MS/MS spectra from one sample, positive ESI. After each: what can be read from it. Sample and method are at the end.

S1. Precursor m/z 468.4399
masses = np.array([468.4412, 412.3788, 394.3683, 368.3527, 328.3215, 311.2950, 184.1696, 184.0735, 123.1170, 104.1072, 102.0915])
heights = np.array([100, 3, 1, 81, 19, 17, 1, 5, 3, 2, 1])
Likely CCCCCCCCCCCCCCCCCC(=O)OCCN1C(C)(C)CC(O)CC1(C)C or a close isomer (C29H57NO3, [M+H]+). Class: Fatty Acyls. (p = 0.74). RT 52.2 min.
Ranked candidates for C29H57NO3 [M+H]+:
- CCCCCCCCCCCCCCCCCC(=O)OCCN1C(C)(C)CC(O)CC1(C)C (0.74)
- not listed (0.26)

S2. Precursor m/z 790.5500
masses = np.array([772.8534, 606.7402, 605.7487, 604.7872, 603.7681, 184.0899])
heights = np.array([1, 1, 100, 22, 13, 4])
Ion formula probably C42H79NO10P+. The selected precursor is its M+2 isotope peak. RT 52.3 min.

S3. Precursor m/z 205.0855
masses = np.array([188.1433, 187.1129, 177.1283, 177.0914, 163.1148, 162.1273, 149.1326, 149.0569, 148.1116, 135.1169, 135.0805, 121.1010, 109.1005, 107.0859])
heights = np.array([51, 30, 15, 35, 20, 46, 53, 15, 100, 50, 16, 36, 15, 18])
Precursor loses CO to 177.0914. Ion formula probably C12H13O3+. The call may need more than this one scan. RT 52.3 min.

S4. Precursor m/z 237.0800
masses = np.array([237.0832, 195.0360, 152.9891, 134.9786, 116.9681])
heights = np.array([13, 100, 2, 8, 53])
Probably not a sample metabolite as such: calcium adduct ion, CaC8H21O3S+. (p = 0.93). RT 52.4 min.

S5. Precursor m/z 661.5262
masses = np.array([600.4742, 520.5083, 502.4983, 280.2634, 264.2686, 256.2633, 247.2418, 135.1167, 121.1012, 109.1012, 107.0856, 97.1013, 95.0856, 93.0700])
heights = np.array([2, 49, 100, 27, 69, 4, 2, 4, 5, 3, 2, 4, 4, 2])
Precursor loses C2H8NO4P to 520.5083. Likely the lipid PE-Cer 34:1;O2 (C36H73N2O6P, [M+H]+). (p = 0.83). RT 52.4 min.

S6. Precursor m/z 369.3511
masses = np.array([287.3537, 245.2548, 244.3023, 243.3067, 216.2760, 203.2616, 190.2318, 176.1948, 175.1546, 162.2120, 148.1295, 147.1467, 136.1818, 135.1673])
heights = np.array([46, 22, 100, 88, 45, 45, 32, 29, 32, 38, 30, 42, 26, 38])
Ion formula C27H45+; adduct and structure open. This scan alone may not settle the call. Some main peaks are unassigned, so the spectrum may be mixed. RT 52.5 min.

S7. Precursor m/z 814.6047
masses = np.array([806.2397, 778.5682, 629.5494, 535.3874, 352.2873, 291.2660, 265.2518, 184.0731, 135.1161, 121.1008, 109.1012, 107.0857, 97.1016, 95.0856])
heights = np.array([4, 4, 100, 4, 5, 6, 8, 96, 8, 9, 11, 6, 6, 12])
Small ions: 121.1008 C9H13+, 109.1012 C8H13+, 95.0856 C7H11+. No formula scored well. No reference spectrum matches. RT 52.5 min.

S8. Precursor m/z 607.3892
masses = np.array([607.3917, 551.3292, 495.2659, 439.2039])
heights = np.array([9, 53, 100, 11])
Precursor loses C4H8 to 551.3292. Likely formula C38H55O4P ([M+H]+, ion C38H56O4P+). (p = 0.87). RT 52.6 min.
Ranked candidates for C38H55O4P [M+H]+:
- CC(C)(C)c1ccc(OP(=O)(Oc2ccc(C(C)(C)C)cc2C(C)(C)C)Oc2ccc(C(C)(C)C)cc2C(C)(C)C)cc1 (in silico) (0.17)
- (2-tert-butylphenyl) bis(2,4-ditert-butylphenyl) phosphate, CC(C)(C)c1ccc(OP(=O)(Oc2ccccc2C(C)(C)C)Oc2ccc(C(C)(C)C)cc2C(C)(C)C)c(C(C)(C)C)c1 (0.03)
- not listed (0.80)

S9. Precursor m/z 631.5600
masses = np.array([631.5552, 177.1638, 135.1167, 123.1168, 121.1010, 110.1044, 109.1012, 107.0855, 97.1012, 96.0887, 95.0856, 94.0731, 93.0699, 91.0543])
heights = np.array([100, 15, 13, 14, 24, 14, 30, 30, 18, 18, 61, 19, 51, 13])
Small ions: 107.0855 C8H11+, 95.0856 C7H11+, 93.0699 C7H9+. No formula scored well. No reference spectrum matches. RT 53.0 min.

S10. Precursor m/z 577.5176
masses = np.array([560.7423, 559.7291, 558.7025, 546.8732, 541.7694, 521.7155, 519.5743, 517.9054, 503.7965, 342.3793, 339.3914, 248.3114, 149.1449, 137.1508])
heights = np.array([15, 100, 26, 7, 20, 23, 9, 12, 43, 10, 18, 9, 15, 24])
Ion formula C37H69O4+; adduct and structure open. This scan alone may not settle the call. RT 53.0 min.

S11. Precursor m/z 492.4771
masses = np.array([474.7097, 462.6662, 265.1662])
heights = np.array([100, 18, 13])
Ion formula C32H62NO2+; adduct and structure open. This scan alone may not settle the call. Some main peaks are unassigned, so the spectrum may be mixed. RT 53.3 min.

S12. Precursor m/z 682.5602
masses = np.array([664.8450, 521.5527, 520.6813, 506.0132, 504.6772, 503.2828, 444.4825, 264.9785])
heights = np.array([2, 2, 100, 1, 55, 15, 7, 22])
Ion formula C40H76NO7+; adduct and structure open. This scan alone may not settle the call. Some main peaks are unassigned, so the spectrum may be mixed. RT 53.3 min.

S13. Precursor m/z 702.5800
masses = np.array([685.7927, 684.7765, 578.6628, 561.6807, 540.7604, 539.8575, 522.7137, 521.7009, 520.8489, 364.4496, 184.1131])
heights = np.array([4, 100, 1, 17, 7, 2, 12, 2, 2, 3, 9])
Ion formula probably C40H78NO8+. The selected precursor is its M+2 isotope peak. RT 53.5 min.

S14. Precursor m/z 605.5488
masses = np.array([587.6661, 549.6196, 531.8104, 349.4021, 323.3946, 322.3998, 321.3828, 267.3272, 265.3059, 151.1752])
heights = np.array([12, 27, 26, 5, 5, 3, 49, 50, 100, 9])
Ion formula probably C39H73O4+. This scan alone may not settle the call. RT 53.5 min.

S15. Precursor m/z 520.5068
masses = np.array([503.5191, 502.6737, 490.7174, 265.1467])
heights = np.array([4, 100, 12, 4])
Ion formula C34H66NO2+; adduct and structure open. This scan alone may not settle the call. Some main peaks are unassigned, so the spectrum may be mixed. RT 53.5 min.

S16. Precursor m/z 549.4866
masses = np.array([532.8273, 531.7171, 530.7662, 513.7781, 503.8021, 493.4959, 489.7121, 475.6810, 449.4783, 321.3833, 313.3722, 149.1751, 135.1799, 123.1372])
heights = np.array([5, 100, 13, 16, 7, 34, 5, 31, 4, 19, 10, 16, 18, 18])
Ion formula C35H65O4+; adduct and structure open. This scan alone may not settle the call. RT 53.6 min.

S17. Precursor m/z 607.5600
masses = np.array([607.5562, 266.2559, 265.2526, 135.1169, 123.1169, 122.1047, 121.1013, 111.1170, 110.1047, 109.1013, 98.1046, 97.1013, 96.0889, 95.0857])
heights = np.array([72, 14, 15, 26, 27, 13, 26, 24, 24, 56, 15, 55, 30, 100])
Small ions: 109.1013 C8H13+, 97.1013 C7H13+, 95.0857 C7H11+. No formula scored well. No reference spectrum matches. RT 53.7 min.

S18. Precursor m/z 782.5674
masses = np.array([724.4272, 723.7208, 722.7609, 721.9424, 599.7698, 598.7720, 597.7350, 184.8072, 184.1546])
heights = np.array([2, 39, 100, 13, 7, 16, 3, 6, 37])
Ion formula probably C44H81NO8P+. Some main peaks are unassigned, so the spectrum may be mixed. RT 53.9 min.

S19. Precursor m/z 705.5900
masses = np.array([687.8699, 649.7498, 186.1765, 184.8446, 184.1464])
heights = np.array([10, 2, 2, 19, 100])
Ion formula probably C39H82N2O6P+. (p = 0.83). RT 54.0 min.

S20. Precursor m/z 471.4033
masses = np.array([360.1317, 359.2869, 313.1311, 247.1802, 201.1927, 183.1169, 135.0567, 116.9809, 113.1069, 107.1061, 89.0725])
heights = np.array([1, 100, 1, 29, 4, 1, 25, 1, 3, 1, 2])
Ion formula C28H55O5+; adduct and structure open. This scan alone may not settle the call. Some main peaks are unassigned, so the spectrum may be mixed. RT 54.1 min.

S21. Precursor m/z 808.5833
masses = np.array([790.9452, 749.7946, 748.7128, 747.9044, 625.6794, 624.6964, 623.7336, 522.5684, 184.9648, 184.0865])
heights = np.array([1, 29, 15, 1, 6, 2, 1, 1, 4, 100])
Ion formula probably C46H83NO8P+. (p = 0.63). RT 54.4 min.

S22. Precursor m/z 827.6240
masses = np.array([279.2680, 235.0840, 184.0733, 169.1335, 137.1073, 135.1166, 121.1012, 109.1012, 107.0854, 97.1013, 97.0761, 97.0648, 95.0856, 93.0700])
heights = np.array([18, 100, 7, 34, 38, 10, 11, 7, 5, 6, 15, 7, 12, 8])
Ion formula probably C46H88N2O8P+. (p = 0.63). RT 54.5 min.

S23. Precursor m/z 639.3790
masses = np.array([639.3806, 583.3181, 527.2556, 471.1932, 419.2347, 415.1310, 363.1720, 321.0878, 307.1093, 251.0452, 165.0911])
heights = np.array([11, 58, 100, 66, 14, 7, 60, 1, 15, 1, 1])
Precursor loses C4H8 to 583.3181. Ranked ion formulas (unconfirmed): C38H56O6P+ 0.19. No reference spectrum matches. RT 54.7 min.

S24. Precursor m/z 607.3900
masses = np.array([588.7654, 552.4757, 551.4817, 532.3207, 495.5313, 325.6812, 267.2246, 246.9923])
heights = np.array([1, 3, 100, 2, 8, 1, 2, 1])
Ion formula probably C38H56O4P+. This scan alone may not settle the call. RT 54.8 min.

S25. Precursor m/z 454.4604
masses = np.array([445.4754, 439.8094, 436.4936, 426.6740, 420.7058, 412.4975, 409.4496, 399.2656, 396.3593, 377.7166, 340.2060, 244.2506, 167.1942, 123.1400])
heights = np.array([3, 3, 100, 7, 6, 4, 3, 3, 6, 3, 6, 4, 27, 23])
Ion formula C29H60NO2+; adduct and structure open. This scan alone may not settle the call. Some main peaks are unassigned, so the spectrum may be mixed. RT 54.9 min.

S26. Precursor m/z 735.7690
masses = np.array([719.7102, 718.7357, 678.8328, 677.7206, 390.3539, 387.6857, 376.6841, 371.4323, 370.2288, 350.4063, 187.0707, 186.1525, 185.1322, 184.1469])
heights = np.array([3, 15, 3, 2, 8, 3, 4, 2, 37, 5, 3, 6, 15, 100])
Ranked ion formulas (unconfirmed): C48H99N2O2+ 0.22. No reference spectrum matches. RT 54.9 min.

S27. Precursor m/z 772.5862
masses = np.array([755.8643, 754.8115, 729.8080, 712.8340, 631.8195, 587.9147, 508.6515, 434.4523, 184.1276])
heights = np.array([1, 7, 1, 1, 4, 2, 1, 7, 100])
Ion formula probably C43H83NO8P+. This scan alone may not settle the call. Some main peaks are unassigned, so the spectrum may be mixed. RT 54.9 min.

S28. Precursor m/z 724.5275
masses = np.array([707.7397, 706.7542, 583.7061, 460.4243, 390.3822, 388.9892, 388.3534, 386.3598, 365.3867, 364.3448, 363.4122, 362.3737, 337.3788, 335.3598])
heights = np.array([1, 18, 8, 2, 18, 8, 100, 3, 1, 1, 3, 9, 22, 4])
Ion formula C41H75NO7P+; adduct and structure open. This scan alone may not settle the call. (p = 0.97). RT 55.0 min.

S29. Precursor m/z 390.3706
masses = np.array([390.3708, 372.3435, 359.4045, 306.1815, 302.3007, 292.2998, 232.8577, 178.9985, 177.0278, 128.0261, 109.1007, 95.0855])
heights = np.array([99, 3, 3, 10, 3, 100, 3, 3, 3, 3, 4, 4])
Ranked ion formulas (unconfirmed): C26H48NO+ 0.36. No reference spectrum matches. RT 55.0 min.

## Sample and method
Species: Homo sapiens
MS platform: LTQ Orbitrap Velos
Study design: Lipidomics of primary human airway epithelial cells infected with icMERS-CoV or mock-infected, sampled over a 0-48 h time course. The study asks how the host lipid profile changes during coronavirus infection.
Treatment: mock infection
Material: primary human airway epithelial cells
Method: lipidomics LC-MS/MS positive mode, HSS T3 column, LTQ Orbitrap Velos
Time: 24 h
Study: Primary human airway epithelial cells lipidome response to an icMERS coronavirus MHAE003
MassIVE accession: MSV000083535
